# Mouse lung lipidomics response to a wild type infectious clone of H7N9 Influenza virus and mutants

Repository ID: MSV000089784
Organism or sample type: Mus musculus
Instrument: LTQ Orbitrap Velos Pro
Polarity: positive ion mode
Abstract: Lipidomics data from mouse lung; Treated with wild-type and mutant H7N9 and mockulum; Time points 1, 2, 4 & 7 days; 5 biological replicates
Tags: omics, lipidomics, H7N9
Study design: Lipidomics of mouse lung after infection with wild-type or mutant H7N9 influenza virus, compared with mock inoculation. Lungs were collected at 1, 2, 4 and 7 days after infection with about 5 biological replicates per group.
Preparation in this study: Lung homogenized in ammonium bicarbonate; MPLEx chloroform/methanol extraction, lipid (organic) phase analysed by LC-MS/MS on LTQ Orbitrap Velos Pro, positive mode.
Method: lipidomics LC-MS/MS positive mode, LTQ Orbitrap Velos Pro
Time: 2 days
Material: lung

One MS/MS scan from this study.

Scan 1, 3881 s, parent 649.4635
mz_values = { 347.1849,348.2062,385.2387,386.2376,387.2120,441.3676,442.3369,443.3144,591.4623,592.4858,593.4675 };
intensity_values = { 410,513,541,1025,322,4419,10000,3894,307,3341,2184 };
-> Ion formula probably C42H64O3P+. What was isolated is the M+2 isotope of that ion.
